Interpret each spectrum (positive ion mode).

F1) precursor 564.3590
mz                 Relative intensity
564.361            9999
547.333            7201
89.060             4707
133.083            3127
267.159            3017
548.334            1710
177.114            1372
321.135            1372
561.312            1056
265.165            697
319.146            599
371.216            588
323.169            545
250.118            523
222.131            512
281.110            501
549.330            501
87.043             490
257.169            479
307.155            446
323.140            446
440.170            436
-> Likely dodecaethylene glycol, OCCOCCOCCOCCOCCOCCOCCOCCOCCOCCOCCOCCO (C24H50O13, [M+NH4]+). Estimated probability 0.85. tR 2.7 min.
Possible structures for C24H50O13 [M+NH4]+ (probability): dodecaethylene glycol, OCCOCCOCCOCCOCCOCCOCCOCCOCCOCCOCCOCCO: 85%; something else: 15%
Peak assignments: 564.361 precursor; 547.333 C24H51O13+ (loss of NH3); 307.155 C17H23O5+; 267.159 C15H23O4+; 177.114 C11H15NO+•; 89.060 C4H9O2+; 87.043 C4H7O2+

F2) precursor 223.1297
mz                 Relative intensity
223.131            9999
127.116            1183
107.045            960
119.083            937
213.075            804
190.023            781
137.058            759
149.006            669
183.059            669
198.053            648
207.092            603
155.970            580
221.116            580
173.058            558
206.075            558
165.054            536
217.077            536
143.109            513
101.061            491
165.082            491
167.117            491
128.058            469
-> Best ion formula, uncertain: C11H20NaO3+. A better scan would help confirm this. tR 2.8 min.

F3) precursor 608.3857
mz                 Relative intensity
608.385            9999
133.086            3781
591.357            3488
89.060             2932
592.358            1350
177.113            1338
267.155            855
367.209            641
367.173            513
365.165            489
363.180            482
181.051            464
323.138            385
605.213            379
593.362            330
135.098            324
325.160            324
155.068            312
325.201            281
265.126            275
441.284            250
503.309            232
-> Likely HO-PEG13-OH, OCCOCCOCCOCCOCCOCCOCCOCCOCCOCCOCCOCCOCCO (C26H54O14, [M+NH4]+). Estimated probability 0.82. tR 2.8 min.
Possible structures for C26H54O14 [M+NH4]+ (probability): HO-PEG13-OH, OCCOCCOCCOCCOCCOCCOCCOCCOCCOCCOCCOCCOCCO: 82%; something else: 18%
Peak assignments: 608.385 precursor; 591.357 C26H55O14+ (loss of NH3); 325.201 C18H29O5+; 181.051 C12H7NO+•; 133.086 C6H13O3+; 89.060 C4H9O2+

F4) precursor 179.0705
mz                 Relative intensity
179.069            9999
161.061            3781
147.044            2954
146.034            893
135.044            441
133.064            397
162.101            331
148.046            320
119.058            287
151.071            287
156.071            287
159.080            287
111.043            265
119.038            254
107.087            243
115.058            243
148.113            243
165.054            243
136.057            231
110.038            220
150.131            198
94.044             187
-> Ion formula C10H11O3+; adduct and structure open. A better scan would help confirm this. tR 2.8 min.

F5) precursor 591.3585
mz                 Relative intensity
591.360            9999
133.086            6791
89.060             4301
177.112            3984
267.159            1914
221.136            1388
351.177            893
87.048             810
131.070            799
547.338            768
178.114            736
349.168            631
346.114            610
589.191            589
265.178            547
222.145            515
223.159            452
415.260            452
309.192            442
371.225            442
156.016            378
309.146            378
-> Likely HO-PEG13-OH, OCCOCCOCCOCCOCCOCCOCCOCCOCCOCCOCCOCCOCCO (C26H54O14, [M+H]+). A better scan would help confirm this. Estimated probability 0.78. tR 2.8 min.
Possible structures for C26H54O14 [M+H]+ (probability): HO-PEG13-OH, OCCOCCOCCOCCOCCOCCOCCOCCOCCOCCOCCOCCOCCO: 78%; something else: 22%
Peak assignments: 591.360 precursor; 371.225 C16H35O9+; 267.159 C15H23O4+; 265.178 C16H25O3+; 177.112 C8H17O4+; 133.086 C6H13O3+; 131.070 C6H11O3+; 89.060 C4H9O2+

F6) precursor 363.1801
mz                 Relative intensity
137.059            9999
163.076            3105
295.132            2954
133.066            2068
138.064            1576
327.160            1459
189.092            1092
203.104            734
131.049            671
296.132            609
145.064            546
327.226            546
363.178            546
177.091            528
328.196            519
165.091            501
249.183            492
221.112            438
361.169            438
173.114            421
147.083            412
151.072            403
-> Likely Secoisolariciresinol, COc1cc(CC(CO)C(CO)Cc2ccc(O)c(OC)c2)ccc1O (C20H26O6, [M+H]+). Estimated probability 0.86. tR 2.8 min.
Possible structures for C20H26O6 [M+H]+ (probability): Secoisolariciresinol, COc1cc(CC(CO)C(CO)Cc2ccc(O)c(OC)c2)ccc1O: 86%; something else: 14%
Peak assignments: 363.178 precursor; 295.132 C19H19O3+ (loss of CH8O3); 189.092 C12H13O2+; 177.091 C11H13O2+; 165.091 C10H13O2+; 163.076 C10H11O2+; 145.064 C10H9O+; 137.059 C8H9O2+; 131.049 C9H7O+

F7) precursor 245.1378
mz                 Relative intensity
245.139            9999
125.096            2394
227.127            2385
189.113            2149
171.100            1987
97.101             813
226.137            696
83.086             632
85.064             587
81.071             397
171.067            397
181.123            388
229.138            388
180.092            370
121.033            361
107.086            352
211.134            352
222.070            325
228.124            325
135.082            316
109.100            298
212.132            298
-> Ion formula C12H21O5+; adduct and structure open. tR 2.8 min.

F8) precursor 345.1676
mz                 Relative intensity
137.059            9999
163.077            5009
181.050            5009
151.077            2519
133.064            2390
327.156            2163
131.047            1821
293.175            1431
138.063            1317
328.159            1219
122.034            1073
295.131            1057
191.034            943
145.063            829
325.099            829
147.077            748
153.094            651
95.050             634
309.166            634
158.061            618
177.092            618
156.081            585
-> Ion formula C20H25O5+; adduct and structure open. A better scan would help confirm this. tR 2.8 min.
